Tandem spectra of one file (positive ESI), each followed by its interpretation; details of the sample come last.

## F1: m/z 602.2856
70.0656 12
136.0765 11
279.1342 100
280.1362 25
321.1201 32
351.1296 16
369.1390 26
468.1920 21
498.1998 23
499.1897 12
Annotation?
By mass alone: 136.0765 C8H10NO+, 70.0656 C4H8N+. Retention 4.3 min.

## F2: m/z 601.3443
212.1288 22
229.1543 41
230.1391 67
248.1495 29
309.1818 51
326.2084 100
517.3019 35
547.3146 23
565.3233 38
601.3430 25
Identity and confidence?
Neutral losses: 2 H2O to 565.3233, 3 H2O to 547.3146. Best ion formula, uncertain: C28H49N4O10+. Retention 3.8 min.

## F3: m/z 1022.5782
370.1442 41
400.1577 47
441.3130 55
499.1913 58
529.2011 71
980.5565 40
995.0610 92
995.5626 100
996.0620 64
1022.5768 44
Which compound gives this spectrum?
Neutral losses: HCN to 995.5626. Retention 4.9 min.

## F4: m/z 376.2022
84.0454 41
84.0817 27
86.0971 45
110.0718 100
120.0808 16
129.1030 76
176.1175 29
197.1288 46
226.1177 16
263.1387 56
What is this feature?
By mass alone: 129.1030 C6H13N2O+, 120.0808 C8H10N+, 86.0971 C5H12N+, 84.0817 C5H10N+, 84.0454 C4H6NO+. Commonly read as 120.0808 (phenylalanine immonium), 86.0971 (leucine or isoleucine immonium), 84.0817 (lysine or pipecolate immonium), though other structures fit. Retention 3.7 min.

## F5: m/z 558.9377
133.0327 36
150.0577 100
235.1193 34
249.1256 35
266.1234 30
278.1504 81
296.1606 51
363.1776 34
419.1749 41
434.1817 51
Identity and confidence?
Unassigned. Retention 3.6 min.

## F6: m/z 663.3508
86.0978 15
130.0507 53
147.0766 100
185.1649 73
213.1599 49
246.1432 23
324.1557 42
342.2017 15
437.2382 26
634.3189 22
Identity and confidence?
By mass alone: 130.0507 C5H8NO3+. Retention 3.7 min.

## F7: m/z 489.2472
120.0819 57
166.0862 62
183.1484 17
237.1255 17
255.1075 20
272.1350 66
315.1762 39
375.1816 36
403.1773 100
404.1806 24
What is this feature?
Unassigned. Retention 3.9 min.

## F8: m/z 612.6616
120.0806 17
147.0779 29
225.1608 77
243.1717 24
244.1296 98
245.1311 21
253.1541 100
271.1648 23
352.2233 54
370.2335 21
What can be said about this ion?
By mass alone: 120.0806 C8H10N+. Commonly read as 120.0806 (phenylalanine immonium), though other structures fit. Retention 4.4 min.

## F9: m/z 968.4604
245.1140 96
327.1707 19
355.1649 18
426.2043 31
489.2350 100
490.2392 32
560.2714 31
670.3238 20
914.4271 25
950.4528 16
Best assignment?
Neutral losses: H2O to 950.4528, 3 H2O to 914.4271. Retention 4.2 min.

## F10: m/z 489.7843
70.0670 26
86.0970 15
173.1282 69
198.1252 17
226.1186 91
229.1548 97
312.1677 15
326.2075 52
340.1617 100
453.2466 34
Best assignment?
By mass alone: 86.0970 C5H12N+. Retention 4.2 min.

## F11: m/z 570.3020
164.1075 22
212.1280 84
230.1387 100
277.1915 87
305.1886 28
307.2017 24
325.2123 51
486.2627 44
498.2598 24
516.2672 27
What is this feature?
By mass alone: 164.1075 C10H14NO+. Ranked ion formulas (unconfirmed): C27H44N3O10+, score 0.10. Retention 3.6 min.

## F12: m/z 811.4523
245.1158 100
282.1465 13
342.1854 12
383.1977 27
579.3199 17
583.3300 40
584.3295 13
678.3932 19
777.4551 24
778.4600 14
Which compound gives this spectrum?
Best ion formula, uncertain: C42H67O15+. A better scan would help confirm this. Retention 4.7 min.
Structure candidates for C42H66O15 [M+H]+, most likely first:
  Esculentoside C, COC(=O)C1(C)CCC2(C(=O)O)CCC3(C)C(=CCC4C5(C)CCC(OC6OCC(OC7OC(CO)C(O)C(O)C7O)C(O)C6O)C(C)(CO)C5CCC43C)C2C1, p=11%
  COC(=O)C1(C)CCC2(C(=O)OC3OC(CO)C(O)C(O)C3O)CCC3(C)C(=CCC4C5(C)CCC(OC6OCC(O)C(O)C6O)C(C)(CO)C5CCC43C)C2C1, p=11%
  COC(=O)C1(C)CCC2(C(=O)O)CCC3(C)C(=CCC4C5(C)CCC(OC6OCC(O)C(O)C6OC6OC(CO)C(O)C(O)C6O)C(C)(CO)C5CCC43C)C2C1, p=3%
  none of these, p=75%

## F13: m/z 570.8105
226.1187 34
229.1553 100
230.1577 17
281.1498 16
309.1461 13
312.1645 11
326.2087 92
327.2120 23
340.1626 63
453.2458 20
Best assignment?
Not annotated. Retention 4.2 min.

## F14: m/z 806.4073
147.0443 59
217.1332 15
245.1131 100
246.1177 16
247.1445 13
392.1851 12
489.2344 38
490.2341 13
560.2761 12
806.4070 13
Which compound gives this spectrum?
[M+H]+ of C41H55N7O10; a weak lead is CC(NC(=O)C(NC(=O)C(N)Cc1ccccc1)C(C)C)C(=O)N1CCCC1C(=O)NC(Cc1ccccc1)C(=O)N1CCCC1C(=O)NC(CCC(=O)O)C(=O)O or something close to it. Likely class: Carboxylic acids and derivatives. Retention 4.2 min.
Structure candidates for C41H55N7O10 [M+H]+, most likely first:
  CC(NC(=O)C(NC(=O)C(N)Cc1ccccc1)C(C)C)C(=O)N1CCCC1C(=O)NC(Cc1ccccc1)C(=O)N1CCCC1C(=O)NC(CCC(=O)O)C(=O)O, p=57%
  none of these, p=43%

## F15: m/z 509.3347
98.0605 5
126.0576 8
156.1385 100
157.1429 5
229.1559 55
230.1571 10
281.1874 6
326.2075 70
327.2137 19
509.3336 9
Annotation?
Ranked ion formulas (unconfirmed): C24H50N2O7P+, score 0.28. Retention 4.1 min.

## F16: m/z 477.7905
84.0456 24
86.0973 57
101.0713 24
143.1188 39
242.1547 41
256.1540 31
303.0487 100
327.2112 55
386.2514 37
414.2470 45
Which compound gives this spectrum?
By mass alone: 143.1188 C7H15N2O+, 101.0713 C4H9N2O+, 86.0973 C5H12N+. Commonly read as 86.0973 (leucine or isoleucine immonium), though other structures fit. Retention 3.8 min.

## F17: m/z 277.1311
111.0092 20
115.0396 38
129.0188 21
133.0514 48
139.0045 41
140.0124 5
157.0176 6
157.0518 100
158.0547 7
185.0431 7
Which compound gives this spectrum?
By mass alone: 115.0396 C5H7O3+. Retention 4.8 min.

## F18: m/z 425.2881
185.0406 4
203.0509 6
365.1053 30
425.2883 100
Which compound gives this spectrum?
Best ion formula, uncertain: C22H42NaO6+. Another ion of the same compound would help confirm this. Retention 8.6 min.

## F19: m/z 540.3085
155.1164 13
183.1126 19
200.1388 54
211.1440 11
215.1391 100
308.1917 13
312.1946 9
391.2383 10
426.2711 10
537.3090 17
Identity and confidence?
No annotation. Retention 4.0 min.

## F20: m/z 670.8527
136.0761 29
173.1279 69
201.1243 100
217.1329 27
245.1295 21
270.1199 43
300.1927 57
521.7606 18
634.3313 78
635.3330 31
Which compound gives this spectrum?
By mass alone: 136.0761 C8H10NO+. Commonly read as 136.0761 (tyrosine immonium), though other structures fit. Retention 4.3 min.

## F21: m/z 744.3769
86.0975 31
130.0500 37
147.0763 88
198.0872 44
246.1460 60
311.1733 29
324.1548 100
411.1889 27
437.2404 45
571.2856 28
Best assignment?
By mass alone: 147.0763 C5H11N2O3+, 130.0500 C5H8NO3+, 86.0975 C5H12N+. Commonly read as 86.0975 (leucine or isoleucine immonium), though other structures fit. Retention 3.7 min.

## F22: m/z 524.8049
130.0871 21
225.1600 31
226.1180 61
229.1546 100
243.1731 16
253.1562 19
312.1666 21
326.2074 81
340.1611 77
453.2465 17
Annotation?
By mass alone: 130.0871 C6H12NO2+. Retention 4.3 min.

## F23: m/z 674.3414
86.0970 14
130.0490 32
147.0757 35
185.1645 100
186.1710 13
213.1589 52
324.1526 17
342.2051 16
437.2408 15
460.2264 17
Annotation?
By mass alone: 147.0757 C5H11N2O3+, 86.0970 C5H12N+. Retention 3.7 min.

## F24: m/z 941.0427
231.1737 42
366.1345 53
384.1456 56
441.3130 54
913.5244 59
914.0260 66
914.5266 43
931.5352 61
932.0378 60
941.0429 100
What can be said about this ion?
Unassigned. Retention 4.8 min.

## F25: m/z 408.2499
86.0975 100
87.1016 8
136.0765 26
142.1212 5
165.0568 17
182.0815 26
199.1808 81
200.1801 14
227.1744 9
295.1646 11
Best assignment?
[M+H]+ of C21H33N3O5; a weak lead is Ile-Ile-Tyr, CCC(C)C(N)C(=O)NC(C(=O)NC(Cc1ccc(O)cc1)C(=O)O)C(C)CC or something close to it. Likely class: Polypeptides. Retention 3.6 min.
Structure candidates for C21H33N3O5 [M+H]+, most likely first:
  Ile-Ile-Tyr, CCC(C)C(N)C(=O)NC(C(=O)NC(Cc1ccc(O)cc1)C(=O)O)C(C)CC, p=14%
  Ile-Leu-Tyr, CCC(C)C(N)C(=O)NC(CC(C)C)C(=O)NC(Cc1ccc(O)cc1)C(=O)O, p=8%
  Leu-Leu-Tyr, CC(C)CC(N)C(=O)NC(CC(C)C)C(=O)NC(Cc1ccc(O)cc1)C(=O)O, p=6%
  Leu-Ile-Tyr, CCC(C)C(NC(=O)C(N)CC(C)C)C(=O)NC(Cc1ccc(O)cc1)C(=O)O, p=6%
  none of these, p=66%

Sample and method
Source given for the study: food metagenome
MS platform: maXis
Material: blueberry kefir
Method: dilution 1x
Dataset: GFOP - subsets - Qemistree
